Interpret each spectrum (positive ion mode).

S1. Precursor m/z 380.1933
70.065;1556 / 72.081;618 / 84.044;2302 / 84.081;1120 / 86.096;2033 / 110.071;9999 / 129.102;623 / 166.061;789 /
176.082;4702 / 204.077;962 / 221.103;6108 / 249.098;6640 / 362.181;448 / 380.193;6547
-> Ion C17H26N5O5+, likely [M+H]+ of C17H25N5O5; structure open. Confidence 0.71. RT = 3.5 min.
Peak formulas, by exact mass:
  380.193 C17H26N5O5+ precursor
  362.181 C17H24N5O4+ (H2O lost)
  249.098 C11H13N4O3+
  221.103 C10H13N4O2+
  204.077 C10H10N3O2+
  176.082 C9H10N3O+
  166.061 C7H8N3O2+
  129.102 C6H13N2O+
  110.071 C5H8N3+
  86.096 C5H12N+
  84.081 C5H10N+
  84.044 C4H6NO+
  72.081 C4H10N+
  70.065 C4H8N+

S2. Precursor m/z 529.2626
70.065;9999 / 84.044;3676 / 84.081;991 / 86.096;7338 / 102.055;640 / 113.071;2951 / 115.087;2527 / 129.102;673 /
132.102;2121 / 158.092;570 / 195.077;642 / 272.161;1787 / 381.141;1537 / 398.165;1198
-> Ion formula probably C22H37N6O9+. Confidence 0.56. RT = 3.6 min.
Peak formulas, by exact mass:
  398.165 C16H24N5O7+
  381.141 C16H21N4O7+
  272.161 C12H22N3O4+
  195.077 C9H11N2O3+
  158.092 C6H12N3O2+
  132.102 C6H14NO2+
  129.102 C6H13N2O+
  115.087 C5H11N2O+
  113.071 C5H9N2O+
  102.055 C4H8NO2+
  86.096 C5H12N+
  84.081 C5H10N+
  84.044 C4H6NO+
  70.065 C4H8N+

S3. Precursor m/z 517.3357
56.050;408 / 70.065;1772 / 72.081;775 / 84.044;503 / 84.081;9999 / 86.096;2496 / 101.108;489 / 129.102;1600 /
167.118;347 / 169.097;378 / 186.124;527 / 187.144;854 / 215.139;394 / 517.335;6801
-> Ion formula probably C23H45N6O7+. Confidence 0.75. RT = 3.3 min.
Peak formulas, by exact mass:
  517.335 C23H45N6O7+ precursor
  187.144 C9H19N2O2+
  186.124 C8H16N3O2+
  129.102 C6H13N2O+
  101.108 C5H13N2+
  86.096 C5H12N+
  84.081 C5H10N+
  84.044 C4H6NO+
  72.081 C4H10N+
  70.065 C4H8N+
  56.050 C3H6N+

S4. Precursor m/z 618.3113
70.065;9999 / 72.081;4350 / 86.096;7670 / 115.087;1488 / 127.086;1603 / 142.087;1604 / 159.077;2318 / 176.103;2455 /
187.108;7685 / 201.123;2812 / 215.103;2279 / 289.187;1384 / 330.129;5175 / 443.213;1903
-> Ion C25H44N7O11+, likely [M+H]+ of C25H43N7O11; structure open. Likely class: Carboxylic acids and derivatives. Confidence 0.88. RT = 3.5 min.
Peak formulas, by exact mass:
  443.213 C19H31N4O8+
  289.187 C12H25N4O4+
  215.103 C9H15N2O4+
  201.123 C9H17N2O3+
  187.108 C8H15N2O3+
  176.103 C6H14N3O3+
  159.077 C6H11N2O3+
  142.087 C7H12NO2+
  127.086 C6H11N2O+
  115.087 C5H11N2O+
  86.096 C5H12N+
  72.081 C4H10N+
  70.065 C4H8N+
Candidates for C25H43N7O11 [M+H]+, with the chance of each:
  CCC(C)C(NC(=O)C(CC(=O)O)NC(=O)C(NC(=O)C(N)CC(=O)O)C(C)C)C(=O)NC(CCCNC(N)=O)C(=O)O (in silico): 0.11
  none of these: 0.89

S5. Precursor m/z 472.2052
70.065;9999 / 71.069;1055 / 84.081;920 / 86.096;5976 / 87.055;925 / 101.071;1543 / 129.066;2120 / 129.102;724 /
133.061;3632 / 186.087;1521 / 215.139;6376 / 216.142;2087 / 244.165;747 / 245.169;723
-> By mass alone: 129.102 C6H13N2O+, 129.066 C5H9N2O2+, 101.071 C4H9N2O+, 87.055 C3H7N2O+, 86.096 C5H12N+, 84.081 C5H10N+, 70.065 C4H8N+. Commonly read as 86.096 (leucine or isoleucine immonium), 70.065 (proline immonium), though other structures fit. No formula scored well. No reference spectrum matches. RT = 3.3 min

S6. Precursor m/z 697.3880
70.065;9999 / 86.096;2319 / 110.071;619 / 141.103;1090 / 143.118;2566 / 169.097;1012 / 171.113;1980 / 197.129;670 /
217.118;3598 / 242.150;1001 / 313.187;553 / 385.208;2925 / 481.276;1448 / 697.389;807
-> By mass alone: 143.118 C7H15N2O+, 141.103 C7H13N2O+, 110.071 C5H8N3+, 86.096 C5H12N+, 70.065 C4H8N+. Commonly read as 86.096 (leucine or isoleucine immonium), 70.065 (proline immonium), though other structures fit. No formula scored well. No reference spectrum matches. RT = 3.7 min

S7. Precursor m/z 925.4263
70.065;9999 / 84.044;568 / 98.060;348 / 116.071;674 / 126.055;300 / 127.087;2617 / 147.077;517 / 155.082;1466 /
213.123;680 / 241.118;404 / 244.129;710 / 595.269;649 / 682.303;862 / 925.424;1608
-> By mass alone: 155.082 C7H11N2O2+, 147.077 C5H11N2O3+, 127.087 C6H11N2O+, 116.071 C5H10NO2+, 84.044 C4H6NO+, 70.065 C4H8N+. Commonly read as 70.065 (proline immonium), though other structures fit. No formula scored well. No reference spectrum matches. RT = 3.5 min

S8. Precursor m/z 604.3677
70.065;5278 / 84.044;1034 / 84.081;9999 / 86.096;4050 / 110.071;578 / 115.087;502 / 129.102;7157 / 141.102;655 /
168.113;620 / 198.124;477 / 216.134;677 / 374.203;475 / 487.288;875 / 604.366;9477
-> Ion C26H50N7O9+, likely [M+H]+ of C26H49N7O9; structure open. Confidence 0.84. RT = 3.3 min.
Peak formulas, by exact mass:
  604.366 C26H50N7O9+ precursor
  487.288 C21H39N6O7+
  374.203 C15H28N5O6+
  216.134 C9H18N3O3+
  198.124 C9H16N3O2+
  168.113 C8H14N3O+
  141.102 C7H13N2O+
  129.102 C6H13N2O+
  115.087 C5H11N2O+
  110.071 C5H8N3+
  86.096 C5H12N+
  84.081 C5H10N+
  84.044 C4H6NO+
  70.065 C4H8N+

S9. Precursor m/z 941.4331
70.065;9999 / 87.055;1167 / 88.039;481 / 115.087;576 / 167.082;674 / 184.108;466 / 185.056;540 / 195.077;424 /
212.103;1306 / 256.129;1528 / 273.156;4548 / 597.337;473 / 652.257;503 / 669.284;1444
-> By mass alone: 115.087 C5H11N2O+, 87.055 C3H7N2O+, 70.065 C4H8N+. Commonly read as 70.065 (proline immonium), though other structures fit. No formula scored well. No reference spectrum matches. RT = 3.5 min

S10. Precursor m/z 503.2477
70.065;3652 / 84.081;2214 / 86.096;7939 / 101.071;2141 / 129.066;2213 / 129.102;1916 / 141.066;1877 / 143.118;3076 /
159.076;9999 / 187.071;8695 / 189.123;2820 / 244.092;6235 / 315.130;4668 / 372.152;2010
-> Ion C20H35N6O9+, likely [M+H]+ of C20H34N6O9; structure open. Confidence 0.78. RT = 3.4 min.
Peak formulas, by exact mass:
  372.152 C14H22N5O7+
  315.130 C12H19N4O6+
  244.092 C9H14N3O5+
  189.123 C8H17N2O3+
  187.071 C7H11N2O4+
  159.076 C6H11N2O3+
  143.118 C7H15N2O+
  141.066 C6H9N2O2+
  129.102 C6H13N2O+
  129.066 C5H9N2O2+
  101.071 C4H9N2O+
  86.096 C5H12N+
  84.081 C5H10N+
  70.065 C4H8N+

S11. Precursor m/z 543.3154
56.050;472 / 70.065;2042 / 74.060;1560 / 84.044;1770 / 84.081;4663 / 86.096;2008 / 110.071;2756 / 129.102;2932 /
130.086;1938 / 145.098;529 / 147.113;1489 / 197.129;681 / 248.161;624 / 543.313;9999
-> Ion C24H43N6O8+, likely [M+H]+ of C24H42N6O8; structure open. Confidence 0.80. RT = 3.3 min.
Peak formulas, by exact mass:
  543.313 C24H43N6O8+ precursor
  248.161 C10H22N3O4+
  197.129 C10H17N2O2+
  147.113 C6H15N2O2+
  145.098 C6H13N2O2+
  130.086 C6H12NO2+
  129.102 C6H13N2O+
  110.071 C5H8N3+
  86.096 C5H12N+
  84.081 C5H10N+
  84.044 C4H6NO+
  74.060 C3H8NO+
  70.065 C4H8N+
  56.050 C3H6N+
Candidates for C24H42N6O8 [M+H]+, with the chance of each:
  CC(C)CC(NC(=O)C1CCC(=O)N1)C(=O)NC(C)C(=O)NC(C(=O)NC(CCCCN)C(=O)O)C(C)O (in silico): 0.11
  none of these: 0.89

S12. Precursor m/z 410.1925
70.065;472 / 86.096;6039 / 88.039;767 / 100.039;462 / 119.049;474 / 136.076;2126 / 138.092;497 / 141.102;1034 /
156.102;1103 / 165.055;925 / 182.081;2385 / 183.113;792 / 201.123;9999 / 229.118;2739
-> [M+H]+ of C19H27N3O7; a weak lead is Asp-Ile-Tyr, CCC(C)C(NC(=O)C(N)CC(=O)O)C(=O)NC(Cc1ccc(O)cc1)C(=O)O or something close to it. Likely class: Polypeptides. Confidence 0.52. RT = 3.6 min.
Peak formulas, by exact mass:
  229.118 C10H17N2O4+
  201.123 C9H17N2O3+
  183.113 C9H15N2O2+
  182.081 C9H12NO3+
  165.055 C9H9O3+
  156.102 C8H14NO2+
  141.102 C7H13N2O+
  138.092 C8H12NO+
  136.076 C8H10NO+
  119.049 C8H7O+
  100.039 C4H6NO2+
  88.039 C3H6NO2+
  86.096 C5H12N+
  70.065 C4H8N+
Candidates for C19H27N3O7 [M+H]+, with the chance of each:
  Asp-Ile-Tyr, CCC(C)C(NC(=O)C(N)CC(=O)O)C(=O)NC(Cc1ccc(O)cc1)C(=O)O: 0.32
  Asp-Leu-Tyr, CC(C)CC(NC(=O)C(N)CC(=O)O)C(=O)NC(Cc1ccc(O)cc1)C(=O)O: 0.08
  none of these: 0.60

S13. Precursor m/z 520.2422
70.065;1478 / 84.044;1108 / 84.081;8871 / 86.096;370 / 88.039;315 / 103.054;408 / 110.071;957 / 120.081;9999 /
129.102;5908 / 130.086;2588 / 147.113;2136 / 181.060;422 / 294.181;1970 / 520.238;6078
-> Ion formula probably C24H34N5O8+. Confidence 0.54. RT = 3.3 min.
Peak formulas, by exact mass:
  520.238 C24H34N5O8+ precursor
  294.181 C15H24N3O3+
  181.060 C8H9N2O3+
  147.113 C6H15N2O2+
  130.086 C6H12NO2+
  129.102 C6H13N2O+
  120.081 C8H10N+
  110.071 C5H8N3+
  103.054 C8H7+
  84.081 C5H10N+
  84.044 C4H6NO+
  70.065 C4H8N+
Candidates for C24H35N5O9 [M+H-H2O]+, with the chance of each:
  NCCCCC(NC(=O)C(Cc1ccccc1)NC(=O)C(CC(=O)O)NC(=O)C(N)CCC(=O)O)C(=O)O (in silico): 0.18
  none of these: 0.82

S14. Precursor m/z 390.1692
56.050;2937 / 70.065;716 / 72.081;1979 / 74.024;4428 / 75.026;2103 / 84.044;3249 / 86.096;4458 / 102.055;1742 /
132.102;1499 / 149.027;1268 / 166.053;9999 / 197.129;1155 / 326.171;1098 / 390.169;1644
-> Ion C16H28N3O6S+, likely [M+H]+ of C16H27N3O6S; structure open. Likely class: Polypeptides. Confidence 0.71. RT = 3.5 min.
Peak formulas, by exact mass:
  390.169 C16H28N3O6S+ precursor
  326.171 C15H24N3O5+ (CH4OS lost)
  197.129 C10H17N2O2+
  166.053 C5H12NO3S+
  149.027 C5H9O3S+
  132.102 C6H14NO2+
  102.055 C4H8NO2+
  86.096 C5H12N+
  84.044 C4H6NO+
  74.024 C2H4NO2+
  72.081 C4H10N+
  70.065 C4H8N+
  56.050 C3H6N+
Candidates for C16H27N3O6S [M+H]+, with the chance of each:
  CCC(C)C(NC(=O)C1CCC(=O)N1)C(=O)NC(CCS(C)=O)C(=O)O (in silico): 0.11
  CC(C)CC(NC(=O)C1CCC(=O)N1)C(=O)NC(CCS(C)=O)C(=O)O (in silico): 0.03
  none of these: 0.86

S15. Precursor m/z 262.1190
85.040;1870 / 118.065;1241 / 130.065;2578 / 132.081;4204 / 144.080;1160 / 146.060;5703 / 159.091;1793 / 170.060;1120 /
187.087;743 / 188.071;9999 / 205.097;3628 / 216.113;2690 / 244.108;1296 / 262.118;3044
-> [M+H]+ of C13H15N3O3; a weak lead is Glycyl-tryptophan, NCC(=O)NC(Cc1c[nH]c2ccccc12)C(=O)O or something close to it. Likely class: Carboxylic acids and derivatives. Confidence 0.67. RT = 3.4 min.
Peak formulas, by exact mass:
  262.118 C13H16N3O3+ precursor
  244.108 C13H14N3O2+ (H2O lost)
  216.113 C12H14N3O+ (CH2O2 lost)
  205.097 C11H13N2O2+ (C2H3NO lost)
  188.071 C11H10NO2+ (C2H6N2O lost)
  187.087 C11H11N2O+ (C2H5NO2 lost)
  170.060 C11H8NO+ (C2H8N2O2 lost)
  159.091 C10H11N2+
  146.060 C9H8NO+
  144.080 C10H10N+
  132.081 C9H10N+
  130.065 C9H8N+
  118.065 C8H8N+
  85.040 C3H5N2O+
Candidates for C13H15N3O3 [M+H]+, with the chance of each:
  Glycyl-tryptophan, NCC(=O)NC(Cc1c[nH]c2ccccc12)C(=O)O: 0.67
  none of these: 0.33

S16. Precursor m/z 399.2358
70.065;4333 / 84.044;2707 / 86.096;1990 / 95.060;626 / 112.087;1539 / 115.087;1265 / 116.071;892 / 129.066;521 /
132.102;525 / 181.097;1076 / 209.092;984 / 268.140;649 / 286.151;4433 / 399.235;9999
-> Probably not a sample metabolite as such: magnesium adduct ion, MgC18H35N2O6+. Confidence 0.51. RT = 3.5 min

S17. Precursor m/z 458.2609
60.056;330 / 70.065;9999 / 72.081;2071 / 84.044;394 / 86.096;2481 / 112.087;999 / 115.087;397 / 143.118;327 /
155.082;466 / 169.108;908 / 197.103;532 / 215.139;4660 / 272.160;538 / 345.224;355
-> Ion formula probably C20H36N5O7+. Confidence 0.67. RT = 3.7 min.
Peak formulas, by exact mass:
  272.160 C12H22N3O4+
  215.139 C10H19N2O3+
  197.103 C8H13N4O2+
  169.108 C7H13N4O+
  155.082 C7H11N2O2+
  112.087 C5H10N3+
  86.096 C5H12N+
  72.081 C4H10N+
  70.065 C4H8N+

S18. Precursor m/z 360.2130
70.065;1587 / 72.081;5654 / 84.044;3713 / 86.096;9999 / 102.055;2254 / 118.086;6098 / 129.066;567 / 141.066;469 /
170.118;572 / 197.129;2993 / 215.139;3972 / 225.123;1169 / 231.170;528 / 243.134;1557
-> [M+H]+ of C16H29N3O6; a weak lead is Glu-Ile-Val, CCC(C)C(NC(=O)C(N)CCC(=O)O)C(=O)NC(C(=O)O)C(C)C or something close to it. Likely class: Polypeptides. Confidence 0.51. RT = 3.6 min.
Peak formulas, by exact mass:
  243.134 C11H19N2O4+
  231.170 C11H23N2O3+
  225.123 C11H17N2O3+
  215.139 C10H19N2O3+
  197.129 C10H17N2O2+
  170.118 C9H16NO2+
  141.066 C6H9N2O2+
  129.066 C5H9N2O2+
  118.086 C5H12NO2+
  102.055 C4H8NO2+
  86.096 C5H12N+
  84.044 C4H6NO+
  72.081 C4H10N+
  70.065 C4H8N+
Candidates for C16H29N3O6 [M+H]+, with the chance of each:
  Glu-Ile-Val, CCC(C)C(NC(=O)C(N)CCC(=O)O)C(=O)NC(C(=O)O)C(C)C: 0.34
  Glu-Leu-Val, CC(C)CC(NC(=O)C(N)CCC(=O)O)C(=O)NC(C(=O)O)C(C)C: 0.09
  none of these: 0.57

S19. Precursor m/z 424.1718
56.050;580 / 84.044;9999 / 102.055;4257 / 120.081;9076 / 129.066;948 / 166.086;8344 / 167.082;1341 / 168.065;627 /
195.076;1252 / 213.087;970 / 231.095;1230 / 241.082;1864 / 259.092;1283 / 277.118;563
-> [M+H]+ of C19H25N3O8; a weak lead is Glu-Glu-Phe, NC(CCC(=O)O)C(=O)NC(CCC(=O)O)C(=O)NC(Cc1ccccc1)C(=O)O or something close to it. Likely class: Polypeptides. Confidence 0.68. RT = 3.4 min.
Peak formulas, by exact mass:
  277.118 C14H17N2O4+
  259.092 C10H15N2O6+
  241.082 C10H13N2O5+
  213.087 C9H13N2O4+
  195.076 C9H11N2O3+
  168.065 C8H10NO3+
  167.082 C8H11N2O2+
  166.086 C9H12NO2+
  129.066 C5H9N2O2+
  120.081 C8H10N+
  102.055 C4H8NO2+
  84.044 C4H6NO+
  56.050 C3H6N+
Candidates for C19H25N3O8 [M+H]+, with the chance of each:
  Glu-Glu-Phe, NC(CCC(=O)O)C(=O)NC(CCC(=O)O)C(=O)NC(Cc1ccccc1)C(=O)O: 0.68
  none of these: 0.32

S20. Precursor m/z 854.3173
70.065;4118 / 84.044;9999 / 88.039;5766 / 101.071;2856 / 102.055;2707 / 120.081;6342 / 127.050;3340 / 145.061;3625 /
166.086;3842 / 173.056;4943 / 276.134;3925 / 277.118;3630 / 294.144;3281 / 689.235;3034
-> Ion C34H48N9O17+, likely [M+H]+ of C34H47N9O17; structure open. Confidence 0.80. RT = 3.4 min.
Peak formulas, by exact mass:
  689.235 C25H37N8O15+
  294.144 C14H20N3O4+
  277.118 C14H17N2O4+
  276.134 C14H18N3O3+
  173.056 C6H9N2O4+
  166.086 C9H12NO2+
  145.061 C5H9N2O3+
  127.050 C5H7N2O2+
  120.081 C8H10N+
  102.055 C4H8NO2+
  101.071 C4H9N2O+
  88.039 C3H6NO2+
  84.044 C4H6NO+
  70.065 C4H8N+

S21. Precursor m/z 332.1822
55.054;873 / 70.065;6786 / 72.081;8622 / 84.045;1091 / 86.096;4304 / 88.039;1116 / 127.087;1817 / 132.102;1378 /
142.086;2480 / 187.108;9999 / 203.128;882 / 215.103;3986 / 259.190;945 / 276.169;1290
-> [M+H]+ of C14H25N3O6; a weak lead is Asp-Val-Val, CC(C)C(NC(=O)C(NC(=O)C(N)CC(=O)O)C(C)C)C(=O)O or something close to it. Likely class: Polypeptides. Confidence 0.59. RT = 3.2 min.
Peak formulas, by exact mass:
  215.103 C9H15N2O4+
  203.128 C10H19O4+
  187.108 C8H15N2O3+
  142.086 C7H12NO2+
  132.102 C6H14NO2+
  127.087 C6H11N2O+
  88.039 C3H6NO2+
  86.096 C5H12N+
  84.045 C4H6NO+
  72.081 C4H10N+
  70.065 C4H8N+
  55.054 C4H7+
Candidates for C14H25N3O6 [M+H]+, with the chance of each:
  Asp-Val-Val, CC(C)C(NC(=O)C(NC(=O)C(N)CC(=O)O)C(C)C)C(=O)O: 0.59
  none of these: 0.41

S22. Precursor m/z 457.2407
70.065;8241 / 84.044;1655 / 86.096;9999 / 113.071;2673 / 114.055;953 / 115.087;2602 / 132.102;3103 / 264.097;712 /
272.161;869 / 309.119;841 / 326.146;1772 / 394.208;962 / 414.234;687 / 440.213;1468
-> Ion formula probably C19H33N6O7+. Confidence 0.78. RT = 3.6 min.
Peak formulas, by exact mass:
  440.213 C19H30N5O7+ (NH3 lost)
  414.234 C18H32N5O6+ (HNCO lost)
  394.208 C18H28N5O5+ (CH5NO2 lost)
  326.146 C13H20N5O5+
  309.119 C13H17N4O5+
  272.161 C12H22N3O4+
  264.097 C12H14N3O4+
  132.102 C6H14NO2+
  115.087 C5H11N2O+
  114.055 C5H8NO2+
  113.071 C5H9N2O+
  86.096 C5H12N+
  84.044 C4H6NO+
  70.065 C4H8N+

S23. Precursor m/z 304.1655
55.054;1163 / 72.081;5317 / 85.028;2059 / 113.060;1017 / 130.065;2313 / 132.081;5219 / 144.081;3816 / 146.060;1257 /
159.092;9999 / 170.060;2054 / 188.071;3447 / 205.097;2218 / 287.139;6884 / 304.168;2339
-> [M+H]+ of C16H21N3O3; probably tryptophylvaline, CC(C)C(NC(=O)C(N)Cc1c[nH]c2ccccc12)C(=O)O or a near isomer. Likely class: Carboxylic acids and derivatives. Confidence 0.73. RT = 3.7 min.
Peak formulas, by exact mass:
  304.168 C16H22N3O3+ precursor
  287.139 C16H19N2O3+ (NH3 lost)
  205.097 C11H13N2O2+ (C5H9NO lost)
  188.071 C11H10NO2+
  170.060 C11H8NO+
  159.092 C10H11N2+
  146.060 C9H8NO+
  144.081 C10H10N+
  132.081 C9H10N+
  130.065 C9H8N+
  113.060 C6H9O2+
  85.028 C4H5O2+
  72.081 C4H10N+
  55.054 C4H7+
Candidates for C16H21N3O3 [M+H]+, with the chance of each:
  tryptophylvaline, CC(C)C(NC(=O)C(N)Cc1c[nH]c2ccccc12)C(=O)O: 0.73
  none of these: 0.27

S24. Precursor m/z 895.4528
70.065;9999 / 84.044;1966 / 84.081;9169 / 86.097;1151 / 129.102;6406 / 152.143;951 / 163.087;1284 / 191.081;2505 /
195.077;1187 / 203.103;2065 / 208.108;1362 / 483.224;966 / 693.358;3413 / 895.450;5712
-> Ion C39H63N10O14+, likely [M+H]+ of C39H62N10O14; structure open. Confidence 0.78. RT = 3.6 min.
Peak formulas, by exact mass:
  895.450 C39H63N10O14+ precursor
  208.108 C10H14N3O2+
  203.103 C8H15N2O4+
  195.077 C9H11N2O3+
  191.081 C10H11N2O2+
  163.087 C9H11N2O+
  152.143 C10H18N+
  129.102 C6H13N2O+
  86.097 C5H12N+
  84.081 C5H10N+
  84.044 C4H6NO+
  70.065 C4H8N+

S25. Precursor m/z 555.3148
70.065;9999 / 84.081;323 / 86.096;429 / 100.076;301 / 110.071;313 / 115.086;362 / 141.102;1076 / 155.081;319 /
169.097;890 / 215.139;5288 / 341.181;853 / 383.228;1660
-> Ion C25H43N6O8+, likely [M+H]+ of C25H42N6O8; structure open. Likely class: Polypeptides. Confidence 0.90. RT = 3.5 min.
Peak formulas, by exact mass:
  383.228 C18H31N4O5+
  341.181 C15H25N4O5+
  215.139 C10H19N2O3+
  169.097 C8H13N2O2+
  141.102 C7H13N2O+
  86.096 C5H12N+
  70.065 C4H8N+

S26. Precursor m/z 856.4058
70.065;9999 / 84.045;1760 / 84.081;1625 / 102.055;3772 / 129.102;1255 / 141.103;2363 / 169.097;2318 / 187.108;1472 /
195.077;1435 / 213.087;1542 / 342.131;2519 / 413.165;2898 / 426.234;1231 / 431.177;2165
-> Ion formula probably C36H58N9O15+. Confidence 0.66. RT = 3.5 min.
Peak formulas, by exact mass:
  213.087 C9H13N2O4+
  195.077 C9H11N2O3+
  187.108 C8H15N2O3+
  169.097 C8H13N2O2+
  141.103 C7H13N2O+
  129.102 C6H13N2O+
  102.055 C4H8NO2+
  84.081 C5H10N+
  84.045 C4H6NO+
  70.065 C4H8N+
Candidates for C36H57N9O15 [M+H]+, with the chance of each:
  CC(=O)NC(CO)C(=O)NC(CCC(=O)O)C(=O)NC(C(=O)NC(C)C(=O)N1CCCC1C(=O)NC(C)C(=O)NC(C)C(=O)N1CCCC1C(=O)NC(C)C(=O)O)C(C)O (in silico): 0.12
  none of these: 0.88

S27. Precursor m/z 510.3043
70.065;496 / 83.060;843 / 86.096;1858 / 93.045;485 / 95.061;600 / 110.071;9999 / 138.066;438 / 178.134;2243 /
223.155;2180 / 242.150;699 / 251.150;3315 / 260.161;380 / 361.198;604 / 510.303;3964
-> Ion C23H40N7O6+, likely [M+H]+ of C23H39N7O6; structure open. Confidence 0.74. RT = 3.7 min.
Peak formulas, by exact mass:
  510.303 C23H40N7O6+ precursor
  361.198 C17H25N6O3+
  242.150 C11H20N3O3+
  178.134 C10H16N3+
  138.066 C6H8N3O+
  110.071 C5H8N3+
  95.061 C5H7N2+
  93.045 C5H5N2+
  86.096 C5H12N+
  83.060 C4H7N2+
  70.065 C4H8N+

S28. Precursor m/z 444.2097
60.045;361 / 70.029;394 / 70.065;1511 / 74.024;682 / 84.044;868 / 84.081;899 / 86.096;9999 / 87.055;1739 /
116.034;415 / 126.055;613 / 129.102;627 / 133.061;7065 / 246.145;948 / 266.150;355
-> Ion C18H30N5O8+, likely [M+H]+ of C18H29N5O8; structure open. Confidence 0.84. RT = 3.3 min.
Peak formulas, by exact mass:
  246.145 C10H20N3O4+
  133.061 C4H9N2O3+
  129.102 C6H13N2O+
  126.055 C6H8NO2+
  116.034 C4H6NO3+
  87.055 C3H7N2O+
  86.096 C5H12N+
  84.081 C5H10N+
  84.044 C4H6NO+
  74.024 C2H4NO2+
  70.065 C4H8N+
Candidates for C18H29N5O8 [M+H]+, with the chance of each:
  CC(C)CC(NC(=O)C(CO)NC(=O)C1CCC(=O)N1)C(=O)NC(CC(N)=O)C(=O)O (in silico): 0.16
  none of these: 0.84

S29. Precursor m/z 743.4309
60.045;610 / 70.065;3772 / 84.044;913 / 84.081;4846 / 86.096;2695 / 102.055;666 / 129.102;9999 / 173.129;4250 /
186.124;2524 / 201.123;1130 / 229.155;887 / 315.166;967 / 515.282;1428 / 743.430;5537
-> By mass alone: 173.129 C8H17N2O2+, 129.102 C6H13N2O+, 102.055 C4H8NO2+, 86.096 C5H12N+, 84.081 C5H10N+, 84.044 C4H6NO+, 70.065 C4H8N+, 60.045 C2H6NO+. Commonly read as 86.096 (leucine or isoleucine immonium), 84.081 (lysine or pipecolate immonium), 70.065 (proline immonium), though other structures fit. No formula scored well. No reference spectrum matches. RT = 3.6 min

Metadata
Source: Homo sapiens
Instrument: Q Exactive
Clinical group: cystic fibrosis
Treatment: before Trikafta
Dataset: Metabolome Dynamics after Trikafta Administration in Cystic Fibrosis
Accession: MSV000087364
